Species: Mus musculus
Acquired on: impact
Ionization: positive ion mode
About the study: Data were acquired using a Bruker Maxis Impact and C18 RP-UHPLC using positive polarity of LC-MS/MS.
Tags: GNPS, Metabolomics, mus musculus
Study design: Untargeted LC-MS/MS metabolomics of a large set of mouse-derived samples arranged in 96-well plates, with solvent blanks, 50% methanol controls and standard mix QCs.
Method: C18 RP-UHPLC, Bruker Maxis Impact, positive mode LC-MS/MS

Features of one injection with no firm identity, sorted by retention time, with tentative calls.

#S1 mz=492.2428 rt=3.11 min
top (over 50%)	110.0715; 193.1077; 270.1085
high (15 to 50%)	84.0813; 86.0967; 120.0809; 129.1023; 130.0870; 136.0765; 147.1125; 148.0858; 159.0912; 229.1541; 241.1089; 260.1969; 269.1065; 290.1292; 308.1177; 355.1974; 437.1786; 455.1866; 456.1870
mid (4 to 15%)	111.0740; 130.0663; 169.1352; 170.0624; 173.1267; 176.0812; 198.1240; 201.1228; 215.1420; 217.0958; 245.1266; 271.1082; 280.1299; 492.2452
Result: Fragments with one fitting formula: 159.0912 C10H11N2+, 147.1125 C6H15N2O2+, 129.1023 C6H13N2O+, 110.0715 C5H8N3+, 86.0967 C5H12N+. Commonly read as 159.0912 (tryptophan immonium), 110.0715 (histidine immonium), 86.0967 (leucine or isoleucine immonium), though other structures fit.

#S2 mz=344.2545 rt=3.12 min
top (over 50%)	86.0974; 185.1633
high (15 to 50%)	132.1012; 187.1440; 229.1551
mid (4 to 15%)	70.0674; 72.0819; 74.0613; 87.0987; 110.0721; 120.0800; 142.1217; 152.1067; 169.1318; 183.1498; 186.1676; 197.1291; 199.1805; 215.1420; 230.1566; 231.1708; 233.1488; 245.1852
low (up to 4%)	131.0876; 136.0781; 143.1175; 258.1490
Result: Likely formula C17H33N3O4 ([M+H]+, ion C17H34N3O4+).

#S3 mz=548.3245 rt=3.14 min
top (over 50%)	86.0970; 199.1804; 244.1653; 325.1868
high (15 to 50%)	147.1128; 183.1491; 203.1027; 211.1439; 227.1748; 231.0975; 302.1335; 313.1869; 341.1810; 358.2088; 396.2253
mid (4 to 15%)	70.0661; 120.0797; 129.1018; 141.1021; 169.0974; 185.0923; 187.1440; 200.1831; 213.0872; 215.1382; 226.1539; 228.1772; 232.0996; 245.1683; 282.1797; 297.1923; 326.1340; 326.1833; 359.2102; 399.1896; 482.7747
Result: Tentative composition C27H50NO8S+. The call may need more than this one scan. Much of the strong signal is not assigned to this ion.

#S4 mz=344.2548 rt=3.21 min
top (over 50%)	86.0974; 185.1646 [C10H21N2O+]
high (15 to 50%)	70.0660 [C4H8N+]; 72.0824; 110.0710 [C5H8N3+]; 120.0799; 183.1491 [C10H19N2O+]; 229.1545 [C11H21N2O3+]; 245.1870
mid (4 to 15%)	130.0642 [C9H8N+]; 132.0816 [C9H10N+]; 132.0997; 136.0753 [C8H10NO+]; 155.0791; 156.0738; 159.0895; 182.0482; 186.1668; 187.0586; 199.1836; 201.1205; 212.1023; 213.1608; 230.1548; 231.1708 [C11H23N2O3+]
Result: Likely formula C17H33N3O4 ([M+H]+, ion C17H34N3O4+). This scan alone may not settle the call. (p = 0.71).
Chance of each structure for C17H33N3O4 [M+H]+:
- Leu-Val-Ile, CCC(C)C(NC(=O)C(NC(=O)C(N)CC(C)C)C(C)C)C(=O)O, p=0.15
- Ile-Val-Leu, CCC(C)C(N)C(=O)NC(C(=O)NC(CC(C)C)C(=O)O)C(C)C, p=0.05
- Leu-Val-Leu, CC(C)CC(N)C(=O)NC(C(=O)NC(CC(C)C)C(=O)O)C(C)C, p=0.04
- Val-Ile-Ile, CCC(C)C(NC(=O)C(NC(=O)C(N)C(C)C)C(C)CC)C(=O)O, p=0.04
- none of these, p=0.72

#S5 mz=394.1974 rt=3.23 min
top (over 50%)	86.0971 [C5H12N+]; 120.0804; 166.0861 [C9H12NO2+]
high (15 to 50%)	175.0853; 183.1120 [C9H15N2O2+]; 201.1226 [C9H17N2O3+]; 235.1077 [C12H15N2O3+]; 281.1138 [C13H17N2O5+]
mid (4 to 15%)	121.0842; 130.0648 [C9H8N+]; 131.0496 [C9H7O+]; 136.0746 [C8H10NO+]; 156.1018 [C8H14NO2+]; 157.1337 [C8H17N2O+]; 167.0890; 190.0846; 200.0706 [C12H10NO2+]; 217.0970 [C12H13N2O2+]; 221.0922 [C11H13N2O3+]; 229.1184 [C10H17N2O4+]; 236.1100; 246.0748 [C13H12NO4+]; 263.1024 [C13H15N2O4+]
low (up to 4%)	87.0971; 88.0400; 91.0537; 103.0567; 138.0907; 141.1015; 149.0590; 155.1182; 172.0754; 176.0921; 200.1340; 247.0803; 255.1075
Result: Likely formula C19H27N3O6 ([M+H]+, ion C19H28N3O6+). (p = 0.99).
Chance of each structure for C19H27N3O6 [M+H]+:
- Leu-Asp-Phe, CC(C)CC(N)C(=O)NC(CC(=O)O)C(=O)NC(Cc1ccccc1)C(=O)O, p=0.30
- Ile-Asp-Phe, CCC(C)C(N)C(=O)NC(CC(=O)O)C(=O)NC(Cc1ccccc1)C(=O)O, p=0.04
- none of these, p=0.66

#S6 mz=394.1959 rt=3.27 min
top (over 50%)	120.0808
high (15 to 50%)	130.0641 [C9H8N+]; 175.0867 [C10H11N2O+]; 201.1231 [C9H17N2O3+]; 263.1411 [C17H17N3+•]
mid (4 to 15%)	70.0664; 86.0956 [C5H12N+]; 103.0538 [C8H7+]; 110.0217; 110.0718 [C5H8N3+]; 121.0829; 132.1024 [C6H14NO2+]; 136.0736; 141.0987; 143.1188; 147.1056; 155.0872; 156.0757 [C6H10N3O2+]; 159.0852; 164.0762; 166.0854 [C9H12NO2+]; 172.0776; 176.1042; 187.1061; 200.1390 [C9H18N3O2+]; 212.0840; 217.0933; 223.1104; 234.1260; 235.1080 [C12H15N2O3+]; 245.0916 [C13H13N2O3+]; 246.1456
low (up to 4%)	215.1369
Result: Likely formula C19H27N3O6 ([M+H]+, ion C19H28N3O6+). (p = 0.89).
Chance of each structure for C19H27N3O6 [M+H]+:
- Asp-Phe-Ile, CCC(C)C(NC(=O)C(Cc1ccccc1)NC(=O)C(N)CC(=O)O)C(=O)O, p=0.08
- Asp-Phe-Leu, CC(C)CC(NC(=O)C(Cc1ccccc1)NC(=O)C(N)CC(=O)O)C(=O)O, p=0.06
- none of these, p=0.86

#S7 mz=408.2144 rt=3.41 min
top (over 50%)	120.0808; 136.0758 [C8H10NO+]
high (15 to 50%)	86.0958 [C5H12N+]
mid (4 to 15%)	102.0569; 110.0699; 119.0502; 121.0832; 132.1011 [C6H14NO2+]; 137.0780; 167.0921 [C6H15O5+]; 195.0863 [C7H15O6+]; 197.1261; 243.1328 [C11H19N2O4+]; 249.1225 [C13H17N2O3+]; 249.1612; 295.1624
low (up to 4%)	72.0815; 122.0702; 130.0637; 178.0584; 188.0756; 198.1333; 204.1024; 235.1104; 250.1210; 250.1570; 277.1277; 323.2000; 342.1577
Result: Likely formula C20H29N3O6 ([M+H]+, ion C20H30N3O6+). This scan alone may not settle the call. (p = 0.87)

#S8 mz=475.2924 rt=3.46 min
top (over 50%)	215.1389 [C10H19N2O3+]
high (15 to 50%)	86.0970 [C5H12N+]; 120.0805; 243.1334 [C11H19N2O4+]
mid (4 to 15%)	110.0712 [C5H8N3+]; 132.1015 [C6H14NO2+]; 136.0771; 169.1342 [C9H17N2O+]; 185.1634; 187.1437 [C9H19N2O2+]; 197.1266; 207.1149; 213.1643 [C16H21+]; 216.1425; 229.1550 [C11H21N2O3+]; 230.1562; 231.1699 [C11H23N2O3+]; 233.1643 [C14H21N2O+]
low (up to 4%)	70.0670; 87.0992; 98.0608; 102.0556; 116.0672; 130.0487; 130.0664; 130.0852; 159.0760; 159.1129; 183.1466; 201.1239; 213.1147; 221.1323; 227.1038; 229.1212; 235.1095; 245.1307
Result: Tentative composition C25H39N4O5+. (p = 0.77)

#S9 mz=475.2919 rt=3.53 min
top (over 50%)	120.0805; 229.1545 [C11H21N2O3+]
high (15 to 50%)	86.0972 [C5H12N+]; 215.1374
mid (4 to 15%)	70.0668; 121.0857; 130.0543; 132.0995; 136.0745; 155.1180 [C8H15N2O+]; 159.0898; 169.1335 [C9H17N2O+]; 183.1457; 199.1786; 200.1382 [C9H18N3O2+]; 216.1427; 217.1351; 219.1478; 227.1008; 228.1332 [C10H18N3O3+]; 230.1557; 233.1639 [C14H21N2O+]
low (up to 4%)	103.0559; 129.0975; 132.0771; 143.1163; 171.1128; 173.1233; 187.0836; 197.1268; 199.1094; 201.1245; 216.0996; 221.1270; 317.1504; 362.2067
Result: Likely formula C25H38N4O5 ([M+H]+, ion C25H39N4O5+). This scan alone may not settle the call. (p = 0.70)

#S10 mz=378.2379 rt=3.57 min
top (over 50%)	120.0805
high (15 to 50%)	219.1512
mid (4 to 15%)	86.0967 [C5H12N+]; 121.0787; 130.0632; 229.1567 [C14H19N3+•]
Result: Likely formula C20H31N3O4 ([M+H]+, ion C20H32N3O4+). (p = 0.97).
Chance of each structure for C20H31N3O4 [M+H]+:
- Phe-Val-Ile, CCC(C)C(NC(=O)C(NC(=O)C(N)Cc1ccccc1)C(C)C)C(=O)O, p=0.05
- Phe-Leu-Val, CC(C)CC(NC(=O)C(N)Cc1ccccc1)C(=O)NC(C(=O)O)C(C)C, p=0.05
- Phe-Ile-Val, CCC(C)C(NC(=O)C(N)Cc1ccccc1)C(=O)NC(C(=O)O)C(C)C, p=0.04
- none of these, p=0.86

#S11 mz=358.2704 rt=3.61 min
top (over 50%)	86.0969 [C5H12N+]
high (15 to 50%)	199.1806 [C11H23N2O+]; 245.1863 [C12H25N2O3+]
mid (4 to 15%)	132.1010 [C6H14NO2+]; 200.1842; 227.1747 [C12H23N2O2+]
low (up to 4%)	87.0994; 110.0699; 114.0897
Result: Likely formula C18H35N3O4 ([M+H]+, ion C18H36N3O4+). (p = 0.99).
Chance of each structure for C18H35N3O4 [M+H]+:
- Leu-leu-leu, CC(C)CC(N)C(=O)NC(CC(C)C)C(=O)NC(CC(C)C)C(=O)O, p=0.15
- Ile-Ile-Ile, CCC(C)C(N)C(=O)NC(C(=O)NC(C(=O)O)C(C)CC)C(C)CC, p=0.04
- none of these, p=0.81

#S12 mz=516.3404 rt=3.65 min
top (over 50%)	229.1542 [C11H21N2O3+]
high (15 to 50%)	86.0963 [C5H12N+]; 159.0907 [C10H11N2+]; 187.1468; 230.1538 [C15H20NO+]; 260.1389 [C14H18N3O2+]
mid (4 to 15%)	110.0707 [C5H8N3+]; 120.0820; 129.0626; 130.0664; 132.0812 [C9H10N+]; 136.0766; 143.0841; 143.1140; 171.1147; 187.0840; 188.0901; 197.1257; 199.1122 [C14H15O+]; 201.1214; 215.1398; 217.1369; 234.1261; 254.1506 [C14H22O4+•]; 256.1366; 269.1332 [C9H21N2O7+]; 272.1706 [C11H22N5O3+]; 288.1344; 290.1444
Result: Likely formula C24H45N5O7 ([M+H]+, ion C24H46N5O7+). This scan alone may not settle the call. (p = 0.90)

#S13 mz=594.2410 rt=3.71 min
top (over 50%)	353.2473 [C24H33O2+]; 378.1667 [C21H30O2S2+•]; 478.2637
high (15 to 50%)	120.0812; 126.0215 [C2H8NO3S+]; 159.0907; 185.0910; 208.0623; 213.0875; 229.1569; 243.1725; 281.1130; 335.2373 [C24H31O+]; 354.2540 [C24H34O2+•]; 479.2651
mid (4 to 15%)	70.0648 [C4H8N+]; 86.0972 [C5H12N+]; 127.0861; 136.0755 [C8H10NO+]; 143.1182; 171.1133; 191.1178; 201.1246; 215.1403; 225.1654; 257.1900 [C18H25O+]; 261.1617; 268.1422; 301.1545; 311.2036 [C18H31O2S+]; 325.2530 [C23H33O+]; 336.2372 [C16H34NO6+]; 368.1884 [C19H30NO4S+]; 460.2527 [C22H38NO9+]; 480.2641; 591.3049
Result: Tentative composition C26H44NO10S2+. (p = 0.89)

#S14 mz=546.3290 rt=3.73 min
top (over 50%)	229.1546 [C11H21N2O3+]
high (15 to 50%)	120.0809; 191.1177 [C11H15N2O+]; 219.1125 [C12H15N2O2+]
mid (4 to 15%)	183.1489 [C10H19N2O+]; 192.1206; 220.1157; 230.1577
low (up to 4%)	70.0663; 72.0813; 86.0967; 121.0828; 136.0760; 159.0906; 215.1396; 318.1829; 328.2209
Result: Likely formula C28H43N5O6 ([M+H]+, ion C28H44N5O6+). Class: Polypeptides. (p = 0.86)

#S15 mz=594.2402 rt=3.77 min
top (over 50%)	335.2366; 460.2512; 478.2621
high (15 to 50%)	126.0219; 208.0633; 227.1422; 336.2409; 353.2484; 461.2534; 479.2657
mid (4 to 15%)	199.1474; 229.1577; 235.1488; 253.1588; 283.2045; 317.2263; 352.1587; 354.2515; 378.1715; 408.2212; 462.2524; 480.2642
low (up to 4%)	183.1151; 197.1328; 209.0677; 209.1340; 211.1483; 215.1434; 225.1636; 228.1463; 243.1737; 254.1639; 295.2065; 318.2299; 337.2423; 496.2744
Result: Likely formula C26H43NO10S2 ([M+H]+, ion C26H44NO10S2+).

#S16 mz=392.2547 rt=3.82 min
top (over 50%)	120.0807
high (15 to 50%)	86.0963 [C5H12N+]; 121.0841; 233.1664
mid (4 to 15%)	149.0275; 221.1291 [C12H17N2O2+]; 245.1838
Result: [M+H]+ of C21H33N3O4; a weak lead is Phe-Leu-Ile, CCC(C)C(NC(=O)C(CC(C)C)NC(=O)C(N)Cc1ccccc1)C(=O)O or something close to it. (p = 0.52)
